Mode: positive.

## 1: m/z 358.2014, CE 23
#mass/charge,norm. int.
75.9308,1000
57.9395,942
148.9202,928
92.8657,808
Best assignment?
Tentative composition C21H28NO4+. Much of the strong signal is not assigned to this ion. It comes off at 29.5 min.

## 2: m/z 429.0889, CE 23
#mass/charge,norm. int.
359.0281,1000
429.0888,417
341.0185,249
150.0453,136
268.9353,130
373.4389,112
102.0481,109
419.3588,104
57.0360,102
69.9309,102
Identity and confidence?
Reads as siloxane background ion. (p = 0.95). It comes off at 29.6 min.

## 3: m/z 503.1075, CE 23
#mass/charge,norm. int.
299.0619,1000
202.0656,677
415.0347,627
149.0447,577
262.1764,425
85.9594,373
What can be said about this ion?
Reads as siloxane background ion. (p = 0.95). It comes off at 29.6 min.

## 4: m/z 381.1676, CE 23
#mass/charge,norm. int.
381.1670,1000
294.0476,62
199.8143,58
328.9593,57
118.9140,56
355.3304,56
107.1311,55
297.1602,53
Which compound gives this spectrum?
Tentative composition C21H26NaO5+. It comes off at 29.5 min.

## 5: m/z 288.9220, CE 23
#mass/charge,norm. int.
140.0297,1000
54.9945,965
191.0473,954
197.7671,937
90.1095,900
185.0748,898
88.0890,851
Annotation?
Reads as inorganic or metal-containing ion. A better scan would help confirm this. (p = 0.78). It comes off at 29.5 min.

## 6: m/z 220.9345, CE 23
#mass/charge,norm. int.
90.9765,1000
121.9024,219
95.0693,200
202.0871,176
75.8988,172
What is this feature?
Reads as inorganic or metal-containing ion. (p = 0.65). It comes off at 29.6 min.

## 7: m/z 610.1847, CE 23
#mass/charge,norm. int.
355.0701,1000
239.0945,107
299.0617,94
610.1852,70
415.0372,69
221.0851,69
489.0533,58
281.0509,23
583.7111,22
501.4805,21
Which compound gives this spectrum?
Reads as siloxane background ion. (p = 0.95). It comes off at 29.5 min.

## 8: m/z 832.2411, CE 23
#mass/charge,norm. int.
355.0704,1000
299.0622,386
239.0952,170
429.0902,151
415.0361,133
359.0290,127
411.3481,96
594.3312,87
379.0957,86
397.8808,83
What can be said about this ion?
Reads as siloxane background ion. (p = 0.95). It comes off at 29.6 min.

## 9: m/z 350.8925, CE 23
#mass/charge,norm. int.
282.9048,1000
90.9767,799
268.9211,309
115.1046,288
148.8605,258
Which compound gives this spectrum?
Reads as inorganic or metal-containing ion. (p = 0.65). It comes off at 29.5 min.

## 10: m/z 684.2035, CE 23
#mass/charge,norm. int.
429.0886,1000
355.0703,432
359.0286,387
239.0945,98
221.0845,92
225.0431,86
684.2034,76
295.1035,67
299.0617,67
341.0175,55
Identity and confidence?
Reads as siloxane background ion. (p = 0.95). It comes off at 29.5 min.

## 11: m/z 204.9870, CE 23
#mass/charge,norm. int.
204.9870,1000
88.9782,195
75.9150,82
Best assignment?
Reads as inorganic or metal-containing ion. A better scan would help confirm this. (p = 0.78). It comes off at 29.5 min.

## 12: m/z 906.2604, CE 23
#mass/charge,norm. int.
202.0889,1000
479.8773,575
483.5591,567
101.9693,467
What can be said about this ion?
Reads as siloxane background ion. A better scan would help confirm this. (p = 0.93). It comes off at 29.4 min.

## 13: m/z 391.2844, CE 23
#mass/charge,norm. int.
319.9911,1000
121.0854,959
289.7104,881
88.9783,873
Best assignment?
Tentative composition C24H39O4+. Much of the strong signal is not assigned to this ion. It comes off at 29.6 min.

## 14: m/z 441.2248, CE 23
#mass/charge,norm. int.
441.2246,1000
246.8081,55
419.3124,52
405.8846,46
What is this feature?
Tentative composition C24H34NaO6+. A better scan would help confirm this. It comes off at 29.5 min.

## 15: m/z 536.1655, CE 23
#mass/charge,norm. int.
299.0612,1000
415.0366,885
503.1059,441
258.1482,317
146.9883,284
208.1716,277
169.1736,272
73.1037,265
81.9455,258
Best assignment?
Reads as siloxane background ion. A better scan would help confirm this. (p = 0.93). It comes off at 29.5 min.

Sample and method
Organism or sample type: Homo sapiens
Mass spectrometer: Thermo Orbitrap Exploris 240
Study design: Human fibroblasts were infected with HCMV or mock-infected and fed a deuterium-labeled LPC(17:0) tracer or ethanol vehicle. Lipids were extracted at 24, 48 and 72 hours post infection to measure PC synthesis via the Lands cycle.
Sample metadata: time: 72 hours post infection; treatment: HCMV infection (TB40/E-GFP); material: cultured fibroblast cells; strain: HFF-hTERT fibroblasts; sample source: Primary human fibroblast cells (HFF)
Title: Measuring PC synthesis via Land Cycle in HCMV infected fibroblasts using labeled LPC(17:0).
